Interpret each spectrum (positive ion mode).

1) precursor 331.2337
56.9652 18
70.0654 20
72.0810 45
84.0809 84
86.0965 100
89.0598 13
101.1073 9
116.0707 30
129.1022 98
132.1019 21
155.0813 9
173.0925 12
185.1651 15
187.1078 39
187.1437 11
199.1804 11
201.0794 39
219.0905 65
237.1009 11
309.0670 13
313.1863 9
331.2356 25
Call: Tentative formulas, best first: C15H31N4O4+ (score 0.22, explains 73%). Low-mass fragments fit 132.1019 C6H14NO2+, 129.1022 C6H13N2O+, 116.0707 C5H10NO2+, 101.1073 C5H13N2+, 89.0598 C4H9O2+, 86.0965 C5H12N+, 84.0809 C5H10N+, 72.0810 C4H10N+, 70.0654 C4H8N+. It comes off at 1.0 min.

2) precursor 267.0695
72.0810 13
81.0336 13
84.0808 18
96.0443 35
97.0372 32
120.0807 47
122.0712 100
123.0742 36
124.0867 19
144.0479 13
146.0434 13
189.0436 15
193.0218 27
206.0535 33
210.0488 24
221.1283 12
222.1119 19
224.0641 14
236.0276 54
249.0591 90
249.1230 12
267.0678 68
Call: Tentative formulas, best first: C8H12N4NaO5+ (score 0.23, explains 80%). Losses from the precursor: H2O to 249.0591, CH5N to 236.0276, HNCO to 224.0641. Low-mass fragments fit 81.0336 C5H5O+. It comes off at 0.6 min.

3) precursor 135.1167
55.0547 14 C4H7+ (C6H8 lost)
56.0023 6
56.9652 64
65.0075 2
67.0545 20 C5H7+ (C5H8 lost)
69.0702 44 C5H9+ (C5H6 lost)
70.0735 3
79.0543 40 C6H7+ (C4H8 lost)
81.0700 13 C6H9+ (C4H6 lost)
84.9598 7
91.0542 8 C7H7+ (C3H8 lost)
93.0698 58 C7H9+ (C3H6 lost)
94.0728 2
95.0491 3
97.9913 17
104.0305 2
106.0652 8
107.0854 45 C8H11+ (C2H4 lost)
108.0889 2
111.0567 2
116.0018 10
135.1167 100 C10H15+ precursor
Call: The ion is C10H15+. It comes off at 2.6 min.

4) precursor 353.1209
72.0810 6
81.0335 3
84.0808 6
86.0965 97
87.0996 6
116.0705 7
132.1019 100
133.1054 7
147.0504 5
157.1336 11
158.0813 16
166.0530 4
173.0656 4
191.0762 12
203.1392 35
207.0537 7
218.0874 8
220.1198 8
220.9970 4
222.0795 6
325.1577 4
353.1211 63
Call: Low-mass fragments fit 158.0813 C7H12NO3+, 157.1336 C8H17N2O+, 132.1019 C6H14NO2+, 116.0705 C5H10NO2+, 86.0965 C5H12N+, 84.0808 C5H10N+, 72.0810 C4H10N+. It comes off at 0.4 min.

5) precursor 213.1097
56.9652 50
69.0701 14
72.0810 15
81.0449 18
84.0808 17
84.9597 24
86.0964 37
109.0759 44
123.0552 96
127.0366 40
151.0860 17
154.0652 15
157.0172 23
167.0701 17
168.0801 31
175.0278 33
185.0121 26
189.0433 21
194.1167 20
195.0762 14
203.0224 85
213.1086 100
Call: Low-mass fragments fit 109.0759 C6H9N2+, 84.0808 C5H10N+, 81.0449 C4H5N2+, 72.0810 C4H10N+, 69.0701 C5H9+. It comes off at 1.7 min.

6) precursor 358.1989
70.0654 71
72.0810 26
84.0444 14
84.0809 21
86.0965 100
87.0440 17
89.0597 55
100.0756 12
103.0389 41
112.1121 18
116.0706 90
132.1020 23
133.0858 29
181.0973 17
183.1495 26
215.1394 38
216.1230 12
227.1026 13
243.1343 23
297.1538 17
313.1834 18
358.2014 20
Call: Low-mass fragments fit 132.1020 C6H14NO2+, 116.0706 C5H10NO2+, 112.1121 C7H14N+, 103.0389 C4H7O3+, 89.0597 C4H9O2+, 87.0440 C4H7O2+, 86.0965 C5H12N+, 84.0809 C5H10N+, 84.0444 C4H6NO+, 72.0810 C4H10N+, 70.0654 C4H8N+. It comes off at 1.1 min.

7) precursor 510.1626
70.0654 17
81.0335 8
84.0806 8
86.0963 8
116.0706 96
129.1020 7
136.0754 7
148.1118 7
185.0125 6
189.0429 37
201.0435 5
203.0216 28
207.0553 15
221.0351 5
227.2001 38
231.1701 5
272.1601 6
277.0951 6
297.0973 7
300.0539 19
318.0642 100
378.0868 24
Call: Low-mass fragments fit 148.1118 C10H14N+, 116.0706 C5H10NO2+, 86.0963 C5H12N+, 84.0806 C5H10N+, 70.0654 C4H8N+. It comes off at 0.7 min.

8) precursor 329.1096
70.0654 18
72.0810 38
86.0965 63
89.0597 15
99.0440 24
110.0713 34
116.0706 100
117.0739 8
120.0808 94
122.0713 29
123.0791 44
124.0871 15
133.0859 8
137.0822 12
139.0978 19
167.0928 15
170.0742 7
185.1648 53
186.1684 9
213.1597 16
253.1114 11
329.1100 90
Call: Low-mass fragments fit 120.0808 C8H10N+, 116.0706 C5H10NO2+, 99.0440 C5H7O2+, 89.0597 C4H9O2+, 86.0965 C5H12N+, 72.0810 C4H10N+, 70.0654 C4H8N+. It comes off at 2.0 min.

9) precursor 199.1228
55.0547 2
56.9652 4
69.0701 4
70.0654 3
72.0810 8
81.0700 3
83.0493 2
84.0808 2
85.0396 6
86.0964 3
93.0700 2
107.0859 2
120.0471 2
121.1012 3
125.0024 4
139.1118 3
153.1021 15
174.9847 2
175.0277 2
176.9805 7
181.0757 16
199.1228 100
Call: Low-mass fragments fit 121.1012 C9H13+, 107.0859 C8H11+, 93.0700 C7H9+, 70.0654 C4H8N+, 69.0701 C5H9+, 55.0547 C4H7+. It comes off at 2.6 min.

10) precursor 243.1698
56.9653 6
69.0702 5 C5H9+
70.0654 8 C4H8N+
72.0810 20 C4H10N+
84.0444 4
84.0809 27 C5H10N+
84.9598 7
86.0965 28 C5H12N+
88.0392 3
98.0964 6 C6H12N+
112.0756 8 C6H10NO+
121.0649 15 C8H9O+
123.0916 4
129.1022 16 C6H13N2O+
130.0862 38 C6H12NO2+
144.1019 100 C7H14NO2+ (C5H9NO lost)
161.0647 17
171.0627 20
197.1285 3
226.1070 5
239.0239 3
243.1708 11 C12H23N2O3+ precursor
Call: C12H23N2O3+; most likely C12H22N2O3 as [M+H]+. No structure assigned. Likely class: Carboxylic acids and derivatives. It comes off at 1.2 min.

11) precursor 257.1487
56.9652 9
58.0655 8 C3H8N+
70.0654 13 C4H8N+
72.0811 9 C4H10N+
82.0652 7 C5H8N+
84.0809 10 C5H10N+
84.9597 12
86.0965 14 C5H12N+
89.0597 53 C4H9O2+
100.0757 20 C5H10NO+
110.0965 10 C7H12N+
112.1121 8 C7H14N+
114.1277 27 C7H16N+
130.0499 9 C5H8NO3+
133.0859 27
154.1591 7 C10H20N+
158.1179 8 C8H16NO2+ (C4H5NO2 lost)
229.1545 26 C11H21N2O3+ (CO lost)
230.0697 7
234.9516 100
239.1501 24
257.1512 9 C12H21N2O4+ precursor
Call: Best ion formula, uncertain: C12H21N2O4+. Another ion of the same compound would help confirm this. It comes off at 1.0 min.

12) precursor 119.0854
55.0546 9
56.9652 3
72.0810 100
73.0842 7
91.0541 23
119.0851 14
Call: The ion is C9H11+. May be an in-source fragment. Some main peaks are unassigned, so the spectrum may be mixed. It comes off at 2.7 min.

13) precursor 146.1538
55.0546 2 C4H7+ (C4H13NO lost)
60.0811 45 C3H10N+ (C5H10O lost)
69.0701 14 C5H9+ (C3H11NO lost)
72.0445 2
72.0809 8 C4H10N+ (C4H10O lost)
84.0808 35 C5H10N+ (C3H10O lost)
84.9597 2
86.0600 4
86.0964 10 C5H12N+ (C3H8O lost)
87.0440 46
87.0804 5 C5H11O+ (C3H9N lost)
88.0392 3
100.0243 2
100.1119 13 C6H14N+ (C2H6O lost)
101.0596 6
105.0031 2
112.1119 2
119.0188 2
128.0190 3
128.1068 8
130.0861 13
146.1537 100 C8H20NO+ precursor
Call: The ion is C8H20NO+. It comes off at 0.3 min.
Structure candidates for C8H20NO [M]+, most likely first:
0.28 2-hydroxypentyl(trimethyl)azanium, CCCC(O)C[N+](C)(C)C
0.17 (3-hydroxy-2-methylbutyl)-trimethylazanium, CC(O)C(C)C[N+](C)(C)C
0.09 5-hydroxypentyl(trimethyl)azanium, C[N+](C)(C)CCCCCO
0.46 other

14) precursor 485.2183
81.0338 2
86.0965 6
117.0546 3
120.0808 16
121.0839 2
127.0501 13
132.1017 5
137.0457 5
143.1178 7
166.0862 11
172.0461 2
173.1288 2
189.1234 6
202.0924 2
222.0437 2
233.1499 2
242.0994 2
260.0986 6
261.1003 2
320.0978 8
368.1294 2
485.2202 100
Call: Low-mass fragments fit 143.1178 C7H15N2O+, 127.0501 C5H7N2O2+, 120.0808 C8H10N+, 117.0546 C5H9O3+, 86.0965 C5H12N+, 81.0338 C5H5O+. It comes off at 0.5 min.

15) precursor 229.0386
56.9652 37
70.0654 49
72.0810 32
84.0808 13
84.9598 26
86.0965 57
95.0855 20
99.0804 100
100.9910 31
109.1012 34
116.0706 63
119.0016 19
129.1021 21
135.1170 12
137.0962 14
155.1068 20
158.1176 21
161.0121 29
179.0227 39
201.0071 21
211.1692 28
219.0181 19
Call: Losses from the precursor: C2H4 to 201.0071. Low-mass fragments fit 70.0654 C4H8N+. It comes off at 1.4 min.

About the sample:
Sample origin: Homo sapiens
Mass spectrometer: Q Exactive
Study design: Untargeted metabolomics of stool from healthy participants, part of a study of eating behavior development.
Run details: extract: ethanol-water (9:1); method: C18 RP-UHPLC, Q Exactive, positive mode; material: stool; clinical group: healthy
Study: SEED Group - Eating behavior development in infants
Tags: Metabolomics
Accession: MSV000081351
